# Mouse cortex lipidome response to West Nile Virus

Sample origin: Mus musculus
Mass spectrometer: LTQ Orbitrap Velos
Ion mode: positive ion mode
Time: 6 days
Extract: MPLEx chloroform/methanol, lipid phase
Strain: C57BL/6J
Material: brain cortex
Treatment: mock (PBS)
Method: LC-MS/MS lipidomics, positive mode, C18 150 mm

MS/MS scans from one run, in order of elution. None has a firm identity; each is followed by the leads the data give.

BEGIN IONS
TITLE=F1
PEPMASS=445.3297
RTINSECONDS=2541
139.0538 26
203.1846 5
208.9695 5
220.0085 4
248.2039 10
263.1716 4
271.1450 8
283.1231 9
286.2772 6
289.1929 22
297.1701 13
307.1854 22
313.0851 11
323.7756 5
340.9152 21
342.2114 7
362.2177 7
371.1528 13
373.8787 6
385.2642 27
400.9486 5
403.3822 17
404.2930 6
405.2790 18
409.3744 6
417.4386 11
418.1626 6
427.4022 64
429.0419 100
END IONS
Reads as siloxane background ion. A better scan would help confirm this.

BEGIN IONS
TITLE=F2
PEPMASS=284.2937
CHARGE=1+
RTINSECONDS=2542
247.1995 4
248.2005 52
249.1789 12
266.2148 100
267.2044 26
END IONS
Best ion formula, uncertain: C18H38NO+. A better scan would help confirm this. Much of the strong signal is not assigned to this ion.

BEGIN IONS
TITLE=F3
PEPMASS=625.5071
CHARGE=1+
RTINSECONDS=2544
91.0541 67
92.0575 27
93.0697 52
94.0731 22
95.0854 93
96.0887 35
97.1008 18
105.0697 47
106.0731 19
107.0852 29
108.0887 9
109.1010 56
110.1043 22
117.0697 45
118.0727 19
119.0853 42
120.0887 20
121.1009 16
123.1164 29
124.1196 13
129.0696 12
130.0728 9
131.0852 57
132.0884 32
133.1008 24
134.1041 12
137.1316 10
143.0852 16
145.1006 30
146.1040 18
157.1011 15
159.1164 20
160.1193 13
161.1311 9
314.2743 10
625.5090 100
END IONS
Fragments with one fitting formula: 159.1164 C12H15+, 157.1011 C12H13+, 145.1006 C11H13+, 143.0852 C11H11+, 137.1316 C10H17+, 133.1008 C10H13+, 131.0852 C10H11+, 129.0696 C10H9+, 123.1164 C9H15+, 121.1009 C9H13+, 119.0853 C9H11+, 117.0697 C9H9+, 109.1010 C8H13+, 107.0852 C8H11+, 105.0697 C8H9+, 97.1008 C7H13+, 95.0854 C7H11+, 93.0697 C7H9+, 91.0541 C7H7+. Commonly read as 91.0541 (benzyl or tropylium), though other structures fit. No confident formula. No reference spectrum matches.

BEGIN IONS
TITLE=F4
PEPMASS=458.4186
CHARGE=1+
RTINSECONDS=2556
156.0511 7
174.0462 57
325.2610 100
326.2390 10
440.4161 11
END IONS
Composition C27H56NO4+; not identified further. A better scan would help confirm this. Much of the strong signal is not assigned to this ion.

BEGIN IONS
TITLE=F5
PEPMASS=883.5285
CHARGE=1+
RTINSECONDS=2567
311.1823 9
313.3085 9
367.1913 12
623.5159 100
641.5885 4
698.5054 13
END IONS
Tentatively the lipid PI 38:6 (C47H79O13P, [M+H]+). A better scan would help confirm this.
Fragment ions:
  m/z 313.3085 C20H41O2+
  m/z 367.1913 C23H27O4+
  m/z 641.5885 C43H77O3+

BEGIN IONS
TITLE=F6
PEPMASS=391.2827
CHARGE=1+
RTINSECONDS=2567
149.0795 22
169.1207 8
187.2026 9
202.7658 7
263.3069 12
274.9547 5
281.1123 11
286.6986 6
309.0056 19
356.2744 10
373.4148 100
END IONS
Best ion formula, uncertain: C24H39O4+. A better scan would help confirm this. Much of the strong signal is not assigned to this ion.

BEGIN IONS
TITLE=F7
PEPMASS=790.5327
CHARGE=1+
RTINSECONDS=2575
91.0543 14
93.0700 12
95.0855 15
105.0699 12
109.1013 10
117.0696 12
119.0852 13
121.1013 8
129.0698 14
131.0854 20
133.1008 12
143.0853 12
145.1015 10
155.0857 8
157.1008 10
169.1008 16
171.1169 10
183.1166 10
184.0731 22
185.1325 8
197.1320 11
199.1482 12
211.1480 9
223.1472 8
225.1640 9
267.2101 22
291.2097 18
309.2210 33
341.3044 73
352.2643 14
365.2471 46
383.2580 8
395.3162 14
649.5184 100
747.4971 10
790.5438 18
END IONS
Best ion formula, uncertain: C45H77NO8P+.
Fragment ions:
  m/z 91.0543 C7H7+
  m/z 93.0700 C7H9+
  m/z 95.0855 C7H11+
  m/z 105.0699 C8H9+
  m/z 109.1013 C8H13+
  m/z 117.0696 C9H9+
  m/z 119.0852 C9H11+
  m/z 121.1013 C9H13+
  m/z 129.0698 C10H9+
  m/z 131.0854 C10H11+
  m/z 133.1008 C10H13+
  m/z 143.0853 C11H11+
  m/z 145.1015 C11H13+
  m/z 155.0857 C12H11+
  m/z 157.1008 C12H13+
  m/z 169.1008 C13H13+
  m/z 171.1169 C13H15+
  m/z 183.1166 C14H15+
  m/z 184.0731 C5H15NO4P+
  m/z 185.1325 C14H17+
  m/z 197.1320 C15H17+
  m/z 199.1482 C15H19+
  m/z 211.1480 C16H19+
  m/z 223.1472 C17H19+
  m/z 225.1640 C17H21+
  m/z 267.2101 C20H27+
  m/z 291.2097 C22H27+
  m/z 309.2210 C22H29O+
  m/z 341.3044 C21H41O3+
  m/z 352.2643 C24H34NO+
  m/z 365.2471 C25H33O2+
  m/z 383.2580 C25H35O3+
  m/z 395.3162 C24H43O4+
  m/z 649.5184 C43H69O4+
  m/z 747.4971 C43H72O8P+ loss of C2H5N
  m/z 790.5438 C45H77NO8P+ precursor

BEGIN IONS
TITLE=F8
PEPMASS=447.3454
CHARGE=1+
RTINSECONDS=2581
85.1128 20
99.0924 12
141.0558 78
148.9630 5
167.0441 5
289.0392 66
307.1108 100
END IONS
Best ion formula, uncertain: C28H47O4+. A better scan would help confirm this. Much of the strong signal is not assigned to this ion.

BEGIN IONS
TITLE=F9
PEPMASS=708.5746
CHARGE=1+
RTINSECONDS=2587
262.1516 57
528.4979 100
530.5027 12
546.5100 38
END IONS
Tentatively the lipid HexCer 36:2;O2 (C42H79NO8, [M+H-H2O]+). A better scan would help confirm this.
Fragment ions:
  m/z 528.4979 C32H66NO4+
  m/z 546.5100 C32H68NO5+

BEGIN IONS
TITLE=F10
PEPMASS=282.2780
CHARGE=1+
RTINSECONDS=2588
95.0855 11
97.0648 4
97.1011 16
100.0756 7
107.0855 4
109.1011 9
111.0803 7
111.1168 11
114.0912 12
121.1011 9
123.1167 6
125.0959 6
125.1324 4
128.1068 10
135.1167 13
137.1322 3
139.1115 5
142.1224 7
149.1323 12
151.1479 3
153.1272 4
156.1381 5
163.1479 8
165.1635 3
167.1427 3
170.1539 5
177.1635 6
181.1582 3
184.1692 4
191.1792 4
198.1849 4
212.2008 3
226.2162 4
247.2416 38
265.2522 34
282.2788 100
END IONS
Tentatively the lipid FA 18:1 amide (C18H35NO, [M+H]+).
Fragment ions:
  m/z 95.0855 C7H11+
  m/z 97.0648 C6H9O+
  m/z 97.1011 C7H13+
  m/z 100.0756 C5H10NO+
  m/z 107.0855 C8H11+
  m/z 109.1011 C8H13+
  m/z 111.0803 C7H11O+
  m/z 111.1168 C8H15+
  m/z 114.0912 C6H12NO+
  m/z 121.1011 C9H13+
  m/z 123.1167 C9H15+
  m/z 125.0959 C8H13O+
  m/z 125.1324 C9H17+
  m/z 128.1068 C7H14NO+
  m/z 135.1167 C10H15+
  m/z 137.1322 C10H17+
  m/z 139.1115 C9H15O+
  m/z 142.1224 C8H16NO+
  m/z 149.1323 C11H17+
  m/z 151.1479 C11H19+
  m/z 153.1272 C10H17O+
  m/z 156.1381 C9H18NO+
  m/z 165.1635 C12H21+
  m/z 167.1427 C11H19O+
  m/z 170.1539 C10H20NO+
  m/z 181.1582 C12H21O+
  m/z 184.1692 C11H22NO+ loss of C7H14
  m/z 198.1849 C12H24NO+ loss of C6H12
  m/z 212.2008 C13H26NO+ loss of C5H10
  m/z 226.2162 C14H28NO+ loss of C4H8
  m/z 247.2416 C18H31+ loss of H2O + NH3
  m/z 265.2522 C18H33O+ loss of NH3
  m/z 282.2788 C18H36NO+ precursor

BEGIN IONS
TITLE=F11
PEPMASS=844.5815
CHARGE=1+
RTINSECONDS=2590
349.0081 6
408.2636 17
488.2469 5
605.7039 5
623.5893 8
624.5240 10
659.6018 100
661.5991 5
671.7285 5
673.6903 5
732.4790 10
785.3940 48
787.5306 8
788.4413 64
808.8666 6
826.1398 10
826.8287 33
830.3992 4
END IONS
Tentatively the lipid PE 44:8 (C49H82NO8P, [M+H]+).

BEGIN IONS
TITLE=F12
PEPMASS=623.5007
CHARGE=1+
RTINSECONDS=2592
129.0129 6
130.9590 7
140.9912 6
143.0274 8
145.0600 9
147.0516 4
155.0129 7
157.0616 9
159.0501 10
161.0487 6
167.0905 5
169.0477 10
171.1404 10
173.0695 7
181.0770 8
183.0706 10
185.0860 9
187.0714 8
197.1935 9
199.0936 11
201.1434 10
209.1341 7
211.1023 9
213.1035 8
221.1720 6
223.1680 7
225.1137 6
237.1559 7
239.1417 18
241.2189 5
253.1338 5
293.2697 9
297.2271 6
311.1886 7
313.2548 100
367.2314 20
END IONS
Composition C41H67O4+; not identified further. A better scan would help confirm this.

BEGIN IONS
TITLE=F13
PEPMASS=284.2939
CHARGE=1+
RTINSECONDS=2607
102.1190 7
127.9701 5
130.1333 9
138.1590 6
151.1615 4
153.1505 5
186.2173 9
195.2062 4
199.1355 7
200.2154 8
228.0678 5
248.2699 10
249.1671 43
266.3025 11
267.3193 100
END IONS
Best ion formula, uncertain: C18H38NO+.

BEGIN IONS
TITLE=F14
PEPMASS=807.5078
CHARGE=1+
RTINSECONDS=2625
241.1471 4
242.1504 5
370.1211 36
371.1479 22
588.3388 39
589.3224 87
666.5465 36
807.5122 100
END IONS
Best ion formula, uncertain: C48H69N3NaO6+. The selected precursor is its M+1 isotope peak.

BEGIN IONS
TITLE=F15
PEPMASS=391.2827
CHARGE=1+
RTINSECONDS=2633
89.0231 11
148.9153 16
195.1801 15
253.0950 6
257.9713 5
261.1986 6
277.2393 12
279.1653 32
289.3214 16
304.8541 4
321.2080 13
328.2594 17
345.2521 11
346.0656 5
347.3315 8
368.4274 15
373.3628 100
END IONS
Best ion formula, uncertain: C24H39O4+. A better scan would help confirm this. Much of the strong signal is not assigned to this ion.

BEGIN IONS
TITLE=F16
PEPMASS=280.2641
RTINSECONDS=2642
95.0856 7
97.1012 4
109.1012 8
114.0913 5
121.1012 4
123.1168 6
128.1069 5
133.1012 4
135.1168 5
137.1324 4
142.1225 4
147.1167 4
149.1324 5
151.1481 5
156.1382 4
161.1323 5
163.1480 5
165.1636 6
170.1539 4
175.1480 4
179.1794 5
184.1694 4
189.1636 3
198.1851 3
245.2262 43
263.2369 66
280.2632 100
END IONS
Fragments with one fitting formula: 170.1539 C10H20NO+, 165.1636 C12H21+, 163.1480 C12H19+, 156.1382 C9H18NO+, 151.1481 C11H19+, 149.1324 C11H17+, 142.1225 C8H16NO+, 137.1324 C10H17+, 135.1168 C10H15+, 128.1069 C7H14NO+, 123.1168 C9H15+, 121.1012 C9H13+, 114.0913 C6H12NO+, 109.1012 C8H13+, 97.1012 C7H13+, 95.0856 C7H11+. No confident formula. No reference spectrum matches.
